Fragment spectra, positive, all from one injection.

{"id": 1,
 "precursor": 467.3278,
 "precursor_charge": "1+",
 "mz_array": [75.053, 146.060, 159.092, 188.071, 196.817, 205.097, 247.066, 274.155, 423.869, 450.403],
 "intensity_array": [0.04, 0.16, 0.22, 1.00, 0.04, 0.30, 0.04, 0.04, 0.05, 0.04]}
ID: Ion C29H43N2O3+, likely [M+H]+ of C29H42N2O3; structure open. Class: Carboxylic acids and derivatives. It comes off at 7.7 min.
Assigned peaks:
  146.060 C9H8NO+
  159.092 C10H11N2+
  188.071 C11H10NO2+
  205.097 C11H13N2O2+

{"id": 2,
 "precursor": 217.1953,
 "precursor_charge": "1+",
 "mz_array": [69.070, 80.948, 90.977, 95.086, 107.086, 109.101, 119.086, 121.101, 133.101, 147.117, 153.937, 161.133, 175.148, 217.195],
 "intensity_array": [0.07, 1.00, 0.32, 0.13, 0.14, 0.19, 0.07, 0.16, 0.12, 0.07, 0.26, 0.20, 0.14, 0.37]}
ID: Composition C16H25+; not identified further. It comes off at 7.9 min.

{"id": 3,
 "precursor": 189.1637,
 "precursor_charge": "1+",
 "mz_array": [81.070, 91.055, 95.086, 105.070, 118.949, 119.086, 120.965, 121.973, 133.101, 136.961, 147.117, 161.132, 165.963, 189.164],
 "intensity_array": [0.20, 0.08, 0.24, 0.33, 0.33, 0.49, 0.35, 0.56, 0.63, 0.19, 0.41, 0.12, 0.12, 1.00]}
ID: Best ion formula, uncertain: C14H21+. This spectrum alone may not be enough to confirm it. It comes off at 7.9 min.
Assigned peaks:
  81.070 C6H9+
  91.055 C7H7+ (loss of C7H14)
  95.086 C7H11+ (loss of C7H10)
  105.070 C8H9+ (loss of C6H12)
  119.086 C9H11+ (loss of C5H10)
  133.101 C10H13+ (loss of C4H8)
  147.117 C11H15+ (loss of C3H6)
  161.132 C12H17+ (loss of C2H4)
  189.164 precursor

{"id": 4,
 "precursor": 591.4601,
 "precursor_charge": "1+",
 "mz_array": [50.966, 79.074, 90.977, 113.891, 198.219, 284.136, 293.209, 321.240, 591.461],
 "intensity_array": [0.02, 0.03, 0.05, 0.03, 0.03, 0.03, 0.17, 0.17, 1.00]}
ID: Ion C34H64NaO6+, likely [M+Na]+ of C34H64O6; structure open. Another ion of the same compound would help confirm this. It comes off at 8.0 min.
Assigned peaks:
  293.209 C16H30NaO3+
  321.240 C18H34NaO3+
  591.461 precursor

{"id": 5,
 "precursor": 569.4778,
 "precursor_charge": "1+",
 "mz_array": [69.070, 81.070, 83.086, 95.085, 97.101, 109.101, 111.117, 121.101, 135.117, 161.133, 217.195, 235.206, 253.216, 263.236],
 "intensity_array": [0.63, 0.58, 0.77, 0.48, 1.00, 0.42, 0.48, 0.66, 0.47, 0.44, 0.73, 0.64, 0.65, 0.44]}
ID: Ion C34H65O6+, likely [M+H]+ of C34H64O6; structure open. It comes off at 8.0 min.
Assigned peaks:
  69.070 C5H9+
  81.070 C6H9+
  83.086 C6H11+
  95.085 C7H11+
  97.101 C7H13+
  109.101 C8H13+
  111.117 C8H15+
  121.101 C9H13+
  135.117 C10H15+
  161.133 C12H17+
  217.195 C16H25+
  235.206 C16H27O+
  253.216 C16H29O2+
  263.236 C18H31O+

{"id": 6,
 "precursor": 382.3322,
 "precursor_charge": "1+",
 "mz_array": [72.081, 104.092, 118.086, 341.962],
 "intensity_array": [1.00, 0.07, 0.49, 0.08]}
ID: A weak lead: FA 18:1 amide of norvaline, C23H43NO3, [M+H]+. It comes off at 8.1 min.
Assigned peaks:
  72.081 C4H10N+
  118.086 C5H12NO2+

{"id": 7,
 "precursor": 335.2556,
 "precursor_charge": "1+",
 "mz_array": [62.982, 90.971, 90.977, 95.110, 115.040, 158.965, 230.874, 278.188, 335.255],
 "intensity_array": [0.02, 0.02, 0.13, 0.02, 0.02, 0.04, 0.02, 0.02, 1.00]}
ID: Composition C19H36NaO3+; not identified further. Another ion of the same compound would help confirm this. It comes off at 8.1 min.

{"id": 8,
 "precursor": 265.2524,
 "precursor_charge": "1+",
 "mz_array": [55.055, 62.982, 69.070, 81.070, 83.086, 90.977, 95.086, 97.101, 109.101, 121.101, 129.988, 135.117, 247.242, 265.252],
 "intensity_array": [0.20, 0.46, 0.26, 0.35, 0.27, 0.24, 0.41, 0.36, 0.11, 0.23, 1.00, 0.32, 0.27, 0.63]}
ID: Best ion formula, uncertain: C18H33O+. Class: Fatty Acyls. It comes off at 8.4 min.
Assigned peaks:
  55.055 C4H7+
  69.070 C5H9+
  81.070 C6H9+
  83.086 C6H11+
  95.086 C7H11+
  97.101 C7H13+
  109.101 C8H13+
  121.101 C9H13+
  135.117 C10H15+
  247.242 C18H31+ (loss of H2O)
  265.252 precursor

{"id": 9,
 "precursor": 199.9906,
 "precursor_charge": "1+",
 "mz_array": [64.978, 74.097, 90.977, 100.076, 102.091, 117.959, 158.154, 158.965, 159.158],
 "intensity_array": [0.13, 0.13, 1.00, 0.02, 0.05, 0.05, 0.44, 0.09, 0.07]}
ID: Reads as inorganic or metal-containing ion. This scan alone may not settle the call. It comes off at 8.4 min.

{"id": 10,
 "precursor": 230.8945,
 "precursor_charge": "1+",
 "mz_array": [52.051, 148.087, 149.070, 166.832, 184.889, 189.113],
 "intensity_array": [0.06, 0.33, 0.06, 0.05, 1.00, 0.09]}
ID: Reads as inorganic or metal-containing ion. This scan alone may not settle the call. It comes off at 8.4 min.

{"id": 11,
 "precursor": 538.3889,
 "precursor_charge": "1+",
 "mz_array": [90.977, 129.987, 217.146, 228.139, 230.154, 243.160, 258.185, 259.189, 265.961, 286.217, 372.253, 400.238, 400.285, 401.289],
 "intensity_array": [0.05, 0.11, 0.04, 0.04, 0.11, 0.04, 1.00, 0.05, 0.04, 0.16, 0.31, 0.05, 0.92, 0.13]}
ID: Formula candidates: C34H52NO4+ (score 0.72, explains 72%). If C34H52NO4+: peaks explained: 400.285 C25H38NO3+, 372.253 C23H34NO3+, 286.217 C19H28NO+, 258.185 C17H24NO+, 243.160 C13H23O4+, 230.154 C15H20NO+, 228.139 C15H18NO+. It comes off at 8.8 min.
